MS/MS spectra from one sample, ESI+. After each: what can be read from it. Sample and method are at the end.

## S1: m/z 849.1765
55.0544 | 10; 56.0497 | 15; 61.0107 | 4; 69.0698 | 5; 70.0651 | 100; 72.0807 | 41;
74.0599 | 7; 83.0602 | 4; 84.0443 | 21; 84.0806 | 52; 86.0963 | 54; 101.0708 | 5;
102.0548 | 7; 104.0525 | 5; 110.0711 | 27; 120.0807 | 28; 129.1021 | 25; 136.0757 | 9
Small ions: 110.0711 C5H8N3+, 102.0548 C4H8NO2+, 101.0708 C4H9N2O+, 86.0963 C5H12N+, 84.0806 C5H10N+, 84.0443 C4H6NO+, 74.0599 C3H8NO+, 72.0807 C4H10N+, 70.0651 C4H8N+, 56.0497 C3H6N+, 55.0544 C4H7+. RT = 5.2 min

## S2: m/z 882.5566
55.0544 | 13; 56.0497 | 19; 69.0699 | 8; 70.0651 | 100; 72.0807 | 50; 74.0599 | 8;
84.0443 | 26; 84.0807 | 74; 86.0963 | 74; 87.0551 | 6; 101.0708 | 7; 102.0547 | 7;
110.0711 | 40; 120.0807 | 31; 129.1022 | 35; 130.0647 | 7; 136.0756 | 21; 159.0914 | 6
Small ions: 159.0914 C10H11N2+, 130.0647 C9H8N+, 110.0711 C5H8N3+, 102.0547 C4H8NO2+, 101.0708 C4H9N2O+, 87.0551 C3H7N2O+, 86.0963 C5H12N+, 84.0807 C5H10N+, 84.0443 C4H6NO+, 74.0599 C3H8NO+, 72.0807 C4H10N+, 70.0651 C4H8N+, 69.0699 C5H9+, 56.0497 C3H6N+, 55.0544 C4H7+. RT = 5.2 min

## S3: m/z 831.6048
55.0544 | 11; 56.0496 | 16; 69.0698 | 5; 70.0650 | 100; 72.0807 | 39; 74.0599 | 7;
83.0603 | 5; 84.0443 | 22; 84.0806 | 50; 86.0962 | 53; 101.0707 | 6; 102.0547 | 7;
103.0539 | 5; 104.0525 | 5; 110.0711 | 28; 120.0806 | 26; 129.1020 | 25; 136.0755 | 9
Small ions: 110.0711 C5H8N3+, 102.0547 C4H8NO2+, 101.0707 C4H9N2O+, 86.0962 C5H12N+, 84.0806 C5H10N+, 84.0443 C4H6NO+, 74.0599 C3H8NO+, 72.0807 C4H10N+, 70.0650 C4H8N+, 69.0698 C5H9+, 56.0496 C3H6N+, 55.0544 C4H7+. RT = 5.2 min

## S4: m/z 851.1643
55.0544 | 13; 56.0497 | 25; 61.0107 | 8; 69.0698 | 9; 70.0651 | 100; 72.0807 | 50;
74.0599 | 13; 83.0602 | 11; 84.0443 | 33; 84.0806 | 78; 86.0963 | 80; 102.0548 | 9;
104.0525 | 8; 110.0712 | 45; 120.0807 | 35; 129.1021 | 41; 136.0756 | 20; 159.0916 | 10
Small ions: 159.0916 C10H11N2+, 110.0712 C5H8N3+, 102.0548 C4H8NO2+, 86.0963 C5H12N+, 84.0806 C5H10N+, 84.0443 C4H6NO+, 83.0602 C4H7N2+, 74.0599 C3H8NO+, 72.0807 C4H10N+, 70.0651 C4H8N+, 69.0698 C5H9+, 56.0497 C3H6N+, 55.0544 C4H7+. RT = 5.2 min

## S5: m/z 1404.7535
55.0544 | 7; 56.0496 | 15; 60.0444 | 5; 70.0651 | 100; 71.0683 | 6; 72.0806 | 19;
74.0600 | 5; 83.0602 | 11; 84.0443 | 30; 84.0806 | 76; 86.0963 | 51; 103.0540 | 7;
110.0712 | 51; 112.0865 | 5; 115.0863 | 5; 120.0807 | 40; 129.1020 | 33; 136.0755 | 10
Small ions: 115.0863 C5H11N2O+, 112.0865 C5H10N3+, 110.0712 C5H8N3+, 103.0540 C8H7+, 86.0963 C5H12N+, 84.0806 C5H10N+, 84.0443 C4H6NO+, 83.0602 C4H7N2+, 74.0600 C3H8NO+, 72.0806 C4H10N+, 70.0651 C4H8N+, 60.0444 C2H6NO+, 56.0496 C3H6N+, 55.0544 C4H7+. RT = 5.2 min

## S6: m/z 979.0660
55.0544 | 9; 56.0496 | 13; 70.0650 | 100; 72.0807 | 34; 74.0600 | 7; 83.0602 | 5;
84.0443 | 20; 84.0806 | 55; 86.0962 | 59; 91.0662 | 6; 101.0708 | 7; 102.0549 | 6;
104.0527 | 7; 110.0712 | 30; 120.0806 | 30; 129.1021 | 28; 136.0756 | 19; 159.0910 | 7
Small ions: 159.0910 C10H11N2+, 110.0712 C5H8N3+, 102.0549 C4H8NO2+, 101.0708 C4H9N2O+, 86.0962 C5H12N+, 84.0806 C5H10N+, 84.0443 C4H6NO+, 83.0602 C4H7N2+, 74.0600 C3H8NO+, 72.0807 C4H10N+, 70.0650 C4H8N+, 56.0496 C3H6N+, 55.0544 C4H7+. RT = 5.2 min

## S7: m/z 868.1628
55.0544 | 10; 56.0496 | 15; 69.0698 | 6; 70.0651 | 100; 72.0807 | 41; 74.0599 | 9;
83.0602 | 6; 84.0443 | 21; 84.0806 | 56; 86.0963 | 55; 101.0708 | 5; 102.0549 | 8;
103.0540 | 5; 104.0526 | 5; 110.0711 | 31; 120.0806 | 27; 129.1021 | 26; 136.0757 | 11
Small ions: 110.0711 C5H8N3+, 103.0540 C8H7+, 102.0549 C4H8NO2+, 101.0708 C4H9N2O+, 86.0963 C5H12N+, 84.0806 C5H10N+, 84.0443 C4H6NO+, 83.0602 C4H7N2+, 74.0599 C3H8NO+, 72.0807 C4H10N+, 70.0651 C4H8N+, 69.0698 C5H9+, 56.0496 C3H6N+, 55.0544 C4H7+. RT = 5.2 min

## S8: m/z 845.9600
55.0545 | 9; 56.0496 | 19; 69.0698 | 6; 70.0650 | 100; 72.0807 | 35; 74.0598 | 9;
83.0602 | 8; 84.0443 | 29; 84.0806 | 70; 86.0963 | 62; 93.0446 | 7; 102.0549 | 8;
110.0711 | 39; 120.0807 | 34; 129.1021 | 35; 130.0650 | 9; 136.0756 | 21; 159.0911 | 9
Small ions: 159.0911 C10H11N2+, 130.0650 C9H8N+, 110.0711 C5H8N3+, 102.0549 C4H8NO2+, 93.0446 C5H5N2+, 86.0963 C5H12N+, 84.0806 C5H10N+, 84.0443 C4H6NO+, 83.0602 C4H7N2+, 74.0598 C3H8NO+, 72.0807 C4H10N+, 70.0650 C4H8N+, 69.0698 C5H9+, 56.0496 C3H6N+, 55.0545 C4H7+. RT = 5.2 min

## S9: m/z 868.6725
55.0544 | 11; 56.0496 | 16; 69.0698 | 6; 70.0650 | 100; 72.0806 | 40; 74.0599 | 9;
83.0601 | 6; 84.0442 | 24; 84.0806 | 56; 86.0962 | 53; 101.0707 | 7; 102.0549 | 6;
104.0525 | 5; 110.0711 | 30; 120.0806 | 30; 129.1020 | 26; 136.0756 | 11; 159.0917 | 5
Small ions: 110.0711 C5H8N3+, 102.0549 C4H8NO2+, 101.0707 C4H9N2O+, 86.0962 C5H12N+, 84.0806 C5H10N+, 84.0442 C4H6NO+, 83.0601 C4H7N2+, 74.0599 C3H8NO+, 72.0806 C4H10N+, 70.0650 C4H8N+, 69.0698 C5H9+, 56.0496 C3H6N+, 55.0544 C4H7+. RT = 5.2 min

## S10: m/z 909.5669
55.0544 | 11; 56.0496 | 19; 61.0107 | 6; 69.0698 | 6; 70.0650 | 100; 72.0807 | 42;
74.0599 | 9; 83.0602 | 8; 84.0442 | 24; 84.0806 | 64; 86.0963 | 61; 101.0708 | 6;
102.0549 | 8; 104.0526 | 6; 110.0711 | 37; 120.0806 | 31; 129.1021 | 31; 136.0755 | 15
Best ion formula, uncertain: C46H82N2NaO14+. Another ion of the same compound would help confirm this. RT = 5.2 min.
Assigned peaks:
- m/z 102.0549 C4H8NO2+
- m/z 101.0708 C4H9N2O+
- m/z 86.0963 C5H12N+
- m/z 84.0806 C5H10N+
- m/z 84.0442 C4H6NO+
- m/z 83.0602 C4H7N2+
- m/z 74.0599 C3H8NO+
- m/z 72.0807 C4H10N+
- m/z 70.0650 C4H8N+
- m/z 69.0698 C5H9+
- m/z 56.0496 C3H6N+
- m/z 55.0544 C4H7+

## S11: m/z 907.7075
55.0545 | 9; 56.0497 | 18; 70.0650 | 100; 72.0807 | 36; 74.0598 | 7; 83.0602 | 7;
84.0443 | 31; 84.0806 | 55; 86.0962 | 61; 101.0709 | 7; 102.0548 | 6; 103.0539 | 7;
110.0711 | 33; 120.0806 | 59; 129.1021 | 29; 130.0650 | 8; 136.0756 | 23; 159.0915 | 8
Small ions: 159.0915 C10H11N2+, 130.0650 C9H8N+, 110.0711 C5H8N3+, 103.0539 C8H7+, 102.0548 C4H8NO2+, 101.0709 C4H9N2O+, 86.0962 C5H12N+, 84.0806 C5H10N+, 84.0443 C4H6NO+, 83.0602 C4H7N2+, 74.0598 C3H8NO+, 72.0807 C4H10N+, 70.0650 C4H8N+, 56.0497 C3H6N+, 55.0545 C4H7+. RT = 5.2 min

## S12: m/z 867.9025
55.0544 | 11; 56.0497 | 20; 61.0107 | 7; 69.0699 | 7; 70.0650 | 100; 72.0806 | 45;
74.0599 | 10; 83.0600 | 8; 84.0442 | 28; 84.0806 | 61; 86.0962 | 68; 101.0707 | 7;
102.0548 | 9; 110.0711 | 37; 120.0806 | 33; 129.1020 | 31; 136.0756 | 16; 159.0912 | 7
Small ions: 159.0912 C10H11N2+, 110.0711 C5H8N3+, 102.0548 C4H8NO2+, 101.0707 C4H9N2O+, 86.0962 C5H12N+, 84.0806 C5H10N+, 84.0442 C4H6NO+, 83.0600 C4H7N2+, 74.0599 C3H8NO+, 72.0806 C4H10N+, 70.0650 C4H8N+, 69.0699 C5H9+, 56.0497 C3H6N+, 55.0544 C4H7+. RT = 5.2 min

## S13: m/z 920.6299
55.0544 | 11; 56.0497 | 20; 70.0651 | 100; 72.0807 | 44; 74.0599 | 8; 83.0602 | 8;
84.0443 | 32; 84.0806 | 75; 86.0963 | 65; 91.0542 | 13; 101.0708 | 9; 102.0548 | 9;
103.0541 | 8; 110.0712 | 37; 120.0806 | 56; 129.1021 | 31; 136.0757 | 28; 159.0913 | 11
Small ions: 159.0913 C10H11N2+, 110.0712 C5H8N3+, 103.0541 C8H7+, 102.0548 C4H8NO2+, 101.0708 C4H9N2O+, 91.0542 C7H7+, 86.0963 C5H12N+, 84.0806 C5H10N+, 84.0443 C4H6NO+, 83.0602 C4H7N2+, 74.0599 C3H8NO+, 72.0807 C4H10N+, 70.0651 C4H8N+, 56.0497 C3H6N+, 55.0544 C4H7+. RT = 5.2 min

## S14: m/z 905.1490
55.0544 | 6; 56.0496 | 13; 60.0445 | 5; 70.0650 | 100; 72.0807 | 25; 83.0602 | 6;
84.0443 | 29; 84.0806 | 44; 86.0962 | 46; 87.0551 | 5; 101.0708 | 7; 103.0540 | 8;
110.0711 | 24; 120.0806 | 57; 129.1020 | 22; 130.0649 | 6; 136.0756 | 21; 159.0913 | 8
Small ions: 159.0913 C10H11N2+, 130.0649 C9H8N+, 110.0711 C5H8N3+, 103.0540 C8H7+, 101.0708 C4H9N2O+, 87.0551 C3H7N2O+, 86.0962 C5H12N+, 84.0806 C5H10N+, 84.0443 C4H6NO+, 83.0602 C4H7N2+, 72.0807 C4H10N+, 70.0650 C4H8N+, 60.0445 C2H6NO+, 56.0496 C3H6N+, 55.0544 C4H7+. RT = 5.2 min

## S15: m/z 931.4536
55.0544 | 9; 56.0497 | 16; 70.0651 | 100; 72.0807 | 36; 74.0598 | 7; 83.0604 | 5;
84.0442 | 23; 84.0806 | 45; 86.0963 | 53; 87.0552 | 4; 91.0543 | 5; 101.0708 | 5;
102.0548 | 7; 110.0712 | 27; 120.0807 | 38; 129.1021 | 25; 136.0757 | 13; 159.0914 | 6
Best ion formula, uncertain: C47H63N8O12+. Another ion of the same compound would help confirm this. RT = 5.2 min.
Assigned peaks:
- m/z 159.0914 C10H11N2+
- m/z 110.0712 C5H8N3+
- m/z 102.0548 C4H8NO2+
- m/z 101.0708 C4H9N2O+
- m/z 91.0543 C7H7+
- m/z 87.0552 C3H7N2O+
- m/z 86.0963 C5H12N+
- m/z 84.0806 C5H10N+
- m/z 84.0442 C4H6NO+
- m/z 83.0604 C4H7N2+
- m/z 74.0598 C3H8NO+
- m/z 72.0807 C4H10N+
- m/z 70.0651 C4H8N+
- m/z 56.0497 C3H6N+
- m/z 55.0544 C4H7+

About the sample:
Sample origin: Mus musculus
Acquired on: Q Exactive
Extract: 70% methanol
Material: liver
Study: BAAT knockout mouse metabolome
